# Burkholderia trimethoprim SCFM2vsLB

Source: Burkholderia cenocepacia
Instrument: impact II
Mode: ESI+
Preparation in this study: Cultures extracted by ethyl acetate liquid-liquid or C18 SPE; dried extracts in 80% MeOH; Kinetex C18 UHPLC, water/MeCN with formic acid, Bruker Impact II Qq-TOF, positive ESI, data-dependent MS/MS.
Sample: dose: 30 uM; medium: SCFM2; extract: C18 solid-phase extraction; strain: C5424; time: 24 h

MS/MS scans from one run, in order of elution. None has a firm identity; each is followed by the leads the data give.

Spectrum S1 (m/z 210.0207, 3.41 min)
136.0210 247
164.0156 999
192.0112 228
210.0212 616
Mass differences fit H2O to 192.0112, CH2O2 to 164.0156, C2H2O3 to 136.0210. Main product ions: 164.0156 C8H6NOS+, 136.0210 C7H6NS+. Ion C9H8NO3S+, likely [M+H]+ of C9H7NO3S; structure open. Estimated probability 0.84.

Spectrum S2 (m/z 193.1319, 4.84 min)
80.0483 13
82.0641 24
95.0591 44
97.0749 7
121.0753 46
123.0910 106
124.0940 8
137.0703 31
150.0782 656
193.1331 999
Ion C11H17N2O+, likely [M+H]+ of C11H16N2O; structure open. This scan alone may not settle the call. Estimated probability 0.88.
Chance of each structure for C11H16N2O [M+H]+: Le-pyrrolopyrazine B, CC(C)Cc1ncc2n(c1=O)CCC2 (45%); something else (55%)

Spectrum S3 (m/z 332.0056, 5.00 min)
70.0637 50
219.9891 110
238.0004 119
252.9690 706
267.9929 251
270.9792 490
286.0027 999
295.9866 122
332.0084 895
Mass differences fit 2 H2O to 295.9866, CH2O2 to 286.0027. Main product ions: 295.9866 C12H10NO2S3+, 286.0027 C11H12NO2S3+, 267.9929 C11H10NOS3+, 219.9891 C10H6NOS2+, 70.0637 C4H8N+. Best ion formula, uncertain: C12H14NO4S3+. Estimated probability 0.68.

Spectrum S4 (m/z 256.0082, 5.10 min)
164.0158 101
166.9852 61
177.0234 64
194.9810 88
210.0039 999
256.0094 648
Mass differences fit CH2O2 to 210.0039. Fragments: 210.0039 C9H8NOS2+, 164.0158 C8H6NOS+. Tentatively 2-[(6-methoxy-1,3-benzothiazol-2-yl)sulfanyl]acetic acid, COc1ccc2nc(SCC(=O)O)sc2c1 or a related isomer (C10H9NO3S2, [M+H]+). Estimated probability 0.51.
Chance of each structure for C10H9NO3S2 [M+H]+: 2-[(6-methoxy-1,3-benzothiazol-2-yl)sulfanyl]acetic acid, COc1ccc2nc(SCC(=O)O)sc2c1 (44%); 2-[(5-methoxy-1,3-benzothiazol-2-yl)sulfanyl]acetic acid, COc1ccc2sc(SCC(=O)O)nc2c1 (10%); something else (46%)

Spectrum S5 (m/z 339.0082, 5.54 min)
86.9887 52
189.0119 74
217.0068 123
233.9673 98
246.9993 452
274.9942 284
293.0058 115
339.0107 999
Mass differences fit CH2O2 + H2O to 274.9942. Main product ions: 293.0058 C12H9N2O3S2+, 274.9942 C12H7N2O2S2+, 246.9993 C11H7N2OS2+, 189.0119 C9H5N2OS+. Best ion formula, uncertain: C13H11N2O5S2+. Estimated probability 0.68.

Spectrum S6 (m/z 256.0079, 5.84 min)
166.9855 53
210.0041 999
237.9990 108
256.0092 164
Reads as metal adduct ion. Estimated probability 0.60.

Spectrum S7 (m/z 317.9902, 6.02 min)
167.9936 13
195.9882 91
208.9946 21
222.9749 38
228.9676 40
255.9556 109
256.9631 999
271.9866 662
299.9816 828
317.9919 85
Reads as inorganic or metal-containing ion. Estimated probability 0.80.

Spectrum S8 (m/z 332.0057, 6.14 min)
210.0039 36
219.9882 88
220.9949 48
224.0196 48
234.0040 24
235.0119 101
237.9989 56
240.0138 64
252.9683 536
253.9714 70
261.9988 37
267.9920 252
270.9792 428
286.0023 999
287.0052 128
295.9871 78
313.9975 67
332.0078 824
Mass differences fit CH2O2 to 286.0023, CH2O2 + H2O to 267.9920. Fragment formulas: 286.0023 C11H12NO2S3+, 267.9920 C11H10NOS3+, 219.9882 C10H6NOS2+. Best ion formula, uncertain: C12H14NO4S3+. Estimated probability 0.68.
